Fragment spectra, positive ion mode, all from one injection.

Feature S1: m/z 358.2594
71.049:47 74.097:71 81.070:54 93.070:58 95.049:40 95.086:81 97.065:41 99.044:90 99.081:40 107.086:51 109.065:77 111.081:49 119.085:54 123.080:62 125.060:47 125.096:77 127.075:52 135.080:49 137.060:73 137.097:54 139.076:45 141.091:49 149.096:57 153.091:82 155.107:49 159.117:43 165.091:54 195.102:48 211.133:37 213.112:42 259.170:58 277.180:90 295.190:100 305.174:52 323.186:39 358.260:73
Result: Ion formula probably C19H36NO5+. A better scan would help confirm this. Confidence 0.79. tR 144 s.

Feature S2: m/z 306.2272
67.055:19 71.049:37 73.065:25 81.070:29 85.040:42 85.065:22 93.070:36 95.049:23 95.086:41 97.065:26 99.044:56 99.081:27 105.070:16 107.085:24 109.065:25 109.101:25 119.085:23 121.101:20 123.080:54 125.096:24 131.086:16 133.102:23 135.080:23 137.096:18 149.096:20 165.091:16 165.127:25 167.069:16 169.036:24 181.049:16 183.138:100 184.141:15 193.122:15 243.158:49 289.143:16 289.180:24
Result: Ion formula probably C15H32NO5+. This ion alone may not settle the call. Confidence 0.75. tR 144 s.

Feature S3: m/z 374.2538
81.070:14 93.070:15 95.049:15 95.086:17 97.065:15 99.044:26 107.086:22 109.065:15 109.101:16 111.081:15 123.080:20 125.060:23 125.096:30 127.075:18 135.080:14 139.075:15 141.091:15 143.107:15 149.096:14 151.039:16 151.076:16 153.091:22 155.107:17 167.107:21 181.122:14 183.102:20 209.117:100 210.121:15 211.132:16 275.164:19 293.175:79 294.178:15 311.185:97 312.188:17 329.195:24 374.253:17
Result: Precursor loses C2H7N to 329.195. C19H36NO6+; most likely C19H32O6 as [M+NH4]+. No structure assigned. Confidence 0.86. tR 143 s.

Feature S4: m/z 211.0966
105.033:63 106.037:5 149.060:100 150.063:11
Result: Peaks explained: 149.060 C9H9O2+, 105.033 C7H5O+. [M+H]+ of C11H14O4; a weak lead is 2-(2-Hydroxyethoxy)ethyl benzoate, O=C(OCCOCCO)c1ccccc1 or something close to it. Likely class: Benzene and substituted derivatives. Confidence 0.52. tR 147 s.
Structure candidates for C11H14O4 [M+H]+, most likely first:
  0.44 2-(2-Hydroxyethoxy)ethyl benzoate, O=C(OCCOCCO)c1ccccc1
  0.56 not listed

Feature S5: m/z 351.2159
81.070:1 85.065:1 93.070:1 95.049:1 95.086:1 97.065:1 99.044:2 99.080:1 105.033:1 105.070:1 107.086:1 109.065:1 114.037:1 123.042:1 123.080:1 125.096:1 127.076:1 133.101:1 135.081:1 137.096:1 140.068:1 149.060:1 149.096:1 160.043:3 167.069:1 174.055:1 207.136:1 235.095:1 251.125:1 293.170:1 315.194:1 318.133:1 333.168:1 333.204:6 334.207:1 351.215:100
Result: Precursor loses 2 H2O to 315.194. Ion formula probably C18H32NaO5+. Confidence 0.63. tR 146 s.

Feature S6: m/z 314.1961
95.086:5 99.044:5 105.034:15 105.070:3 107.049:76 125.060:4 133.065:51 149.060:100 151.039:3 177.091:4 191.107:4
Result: C16H28NO5+; most likely C16H24O5 as [M+NH4]+. No structure assigned. Confidence 0.77. tR 142 s.

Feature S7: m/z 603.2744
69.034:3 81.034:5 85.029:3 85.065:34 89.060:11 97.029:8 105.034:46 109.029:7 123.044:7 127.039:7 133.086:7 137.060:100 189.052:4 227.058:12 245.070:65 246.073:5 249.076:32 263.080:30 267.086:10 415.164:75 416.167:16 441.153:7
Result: Low-mass fragments fit 97.029 C5H5O2+, 89.060 C4H9O2+, 81.034 C5H5O+. tR 141 s.

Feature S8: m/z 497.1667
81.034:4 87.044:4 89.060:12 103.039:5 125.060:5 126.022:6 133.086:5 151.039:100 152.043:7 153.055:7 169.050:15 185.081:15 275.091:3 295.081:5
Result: [M+H]+ of C23H28O12; a weak lead is COc1cc(C(=O)OCC2OC(Oc3cc(OC)c(OC)c(OC)c3)C(O)C(O)C2O)ccc1O or something close to it. Likely class: Tannins. Confidence 0.52. tR 146 s.
Structure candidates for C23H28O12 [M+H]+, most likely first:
  0.52 COc1cc(C(=O)OCC2OC(Oc3cc(OC)c(OC)c(OC)c3)C(O)C(O)C2O)ccc1O
  0.48 not listed

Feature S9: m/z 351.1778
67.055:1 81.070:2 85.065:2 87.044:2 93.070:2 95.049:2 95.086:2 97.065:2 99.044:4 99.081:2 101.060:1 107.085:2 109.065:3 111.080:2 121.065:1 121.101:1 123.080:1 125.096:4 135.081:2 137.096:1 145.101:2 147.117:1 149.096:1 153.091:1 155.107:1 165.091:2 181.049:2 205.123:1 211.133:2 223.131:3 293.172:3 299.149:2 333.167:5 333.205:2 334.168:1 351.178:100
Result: Precursor loses H2O to 333.167. C17H28NaO6+; most likely C17H28O6 as [M+Na]+. No structure assigned. A better scan would help confirm this. Confidence 0.75. tR 144 s.

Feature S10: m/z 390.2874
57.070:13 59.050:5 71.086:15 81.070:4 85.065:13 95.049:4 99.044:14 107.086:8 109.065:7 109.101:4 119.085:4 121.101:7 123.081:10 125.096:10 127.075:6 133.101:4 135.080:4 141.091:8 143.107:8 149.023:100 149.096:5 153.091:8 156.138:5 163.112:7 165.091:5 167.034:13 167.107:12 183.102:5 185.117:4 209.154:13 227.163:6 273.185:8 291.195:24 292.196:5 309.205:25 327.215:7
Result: Ion formula probably C20H40NO6+. A better scan would help confirm this. Confidence 0.84. tR 145 s.

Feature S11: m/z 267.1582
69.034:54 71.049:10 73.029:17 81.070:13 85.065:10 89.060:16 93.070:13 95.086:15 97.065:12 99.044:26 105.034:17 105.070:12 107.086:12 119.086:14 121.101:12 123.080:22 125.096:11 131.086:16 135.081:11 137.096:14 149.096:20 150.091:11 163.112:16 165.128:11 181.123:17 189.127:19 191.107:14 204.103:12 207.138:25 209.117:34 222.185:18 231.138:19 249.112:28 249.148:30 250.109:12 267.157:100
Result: Precursor loses H2O to 249.148, 2 H2O to 231.138, C2H4O2 to 207.138, C6H10O4 to 121.101. Ranked ion formulas (unconfirmed): C15H23O4+ (90% of fragment height). Under C15H23O4+: peaks explained: 249.148 C15H21O3+, 209.117 C12H17O3+, 207.138 C13H19O2+, 123.080 C8H11O+, 99.044 C5H7O2+, 69.034 C4H5O+. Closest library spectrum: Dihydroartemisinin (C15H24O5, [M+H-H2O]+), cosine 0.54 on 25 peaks; too weak to name it. tR 145 s.

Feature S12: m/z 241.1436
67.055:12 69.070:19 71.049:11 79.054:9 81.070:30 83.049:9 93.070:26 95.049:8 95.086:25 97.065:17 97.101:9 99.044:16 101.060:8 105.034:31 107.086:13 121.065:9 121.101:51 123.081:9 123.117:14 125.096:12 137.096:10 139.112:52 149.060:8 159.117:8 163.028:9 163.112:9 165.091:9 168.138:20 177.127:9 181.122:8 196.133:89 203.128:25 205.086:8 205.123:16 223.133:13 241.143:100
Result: Precursor loses H2O to 223.133, 2 H2O to 205.123, CH2O2 + H2O to 177.127, C6H10O4 to 95.086. Composition C13H21O4+; not identified further. A better scan would help confirm this. Confidence 0.97. tR 147 s.
Structure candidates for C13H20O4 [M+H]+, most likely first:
  0.09 tridecane-2,5,8,11-tetrone, CCC(=O)CCC(=O)CCC(=O)CCC(C)=O
  0.05 tridecane-2,5,8,12-tetrone, CC(=O)CCCC(=O)CCC(=O)CCC(C)=O
  0.05 tridecane-2,5,9,12-tetrone, CC(=O)CCC(=O)CCCC(=O)CCC(C)=O
  0.81 not listed

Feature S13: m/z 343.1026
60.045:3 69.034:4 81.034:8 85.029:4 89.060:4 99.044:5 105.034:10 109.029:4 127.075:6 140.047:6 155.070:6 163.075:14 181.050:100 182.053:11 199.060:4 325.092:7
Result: Precursor loses C6H10O5 to 181.050. Assigned ions: 181.050 C9H9O4+, 163.075 C10H11O2+. [M+H-H2O]+ of C15H20O10; a weak lead is COc1cc(C(=O)OCC2OC(O)C(O)C(O)C2O)cc(OC)c1O or something close to it. Likely class: Tannins. Confidence 0.54. tR 143 s.
Structure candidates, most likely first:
  0.54 COc1cc(C(=O)OCC2OC(O)C(O)C(O)C2O)cc(OC)c1O as [M+H-H2O]+
  0.09 Benzoic acid + 1O, 2MeO, O-Hex, COc1cc(C(=O)OC2OC(CO)C(O)C(O)C2O)cc(OC)c1O as [M+H-H2O]+
  0.03 COc1cc2cc(OC)c1OC1OC(COC2=O)C(O)C(O)C1O as [M+H]+
  0.34 not listed

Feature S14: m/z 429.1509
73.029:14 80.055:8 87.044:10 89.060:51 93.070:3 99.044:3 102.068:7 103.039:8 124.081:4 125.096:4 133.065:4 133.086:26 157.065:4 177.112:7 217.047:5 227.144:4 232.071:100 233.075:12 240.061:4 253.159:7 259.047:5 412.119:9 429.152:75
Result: C21H26NaO8+; most likely C21H26O8 as [M+Na]+. No structure assigned. Confidence 0.85. tR 140 s.
Structure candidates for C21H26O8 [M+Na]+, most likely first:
  0.47 COc1cc(C(O)C(CO)Oc2c(OC)cc(C=CCO)cc2OC)ccc1O
  0.53 not listed

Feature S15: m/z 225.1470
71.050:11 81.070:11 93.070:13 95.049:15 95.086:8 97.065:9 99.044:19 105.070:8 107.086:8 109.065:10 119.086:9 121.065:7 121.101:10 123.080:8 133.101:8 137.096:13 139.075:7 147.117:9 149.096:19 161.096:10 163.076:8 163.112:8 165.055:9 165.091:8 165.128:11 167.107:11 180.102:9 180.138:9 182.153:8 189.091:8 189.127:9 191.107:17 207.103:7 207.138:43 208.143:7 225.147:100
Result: Low-mass fragments fit 93.070 C7H9+, 81.070 C6H9+, 71.050 C4H7O+. tR 146 s.

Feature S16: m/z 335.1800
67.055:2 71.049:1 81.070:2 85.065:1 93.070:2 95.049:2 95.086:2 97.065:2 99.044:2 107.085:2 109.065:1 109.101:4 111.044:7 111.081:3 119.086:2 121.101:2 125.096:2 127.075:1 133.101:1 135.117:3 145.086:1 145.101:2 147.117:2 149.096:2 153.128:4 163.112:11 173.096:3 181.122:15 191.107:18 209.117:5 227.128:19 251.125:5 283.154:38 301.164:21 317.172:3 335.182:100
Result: Low-mass fragments fit 135.117 C10H15+, 121.101 C9H13+, 109.101 C8H13+. tR 142 s.

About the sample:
Organism: Homo sapiens
Mass spectrometer: Q Exactive
Sample: material: feces; extract: ethanol-water (9:1); method: C18 reverse phase, positive ESI, Q Exactive; time: day 2
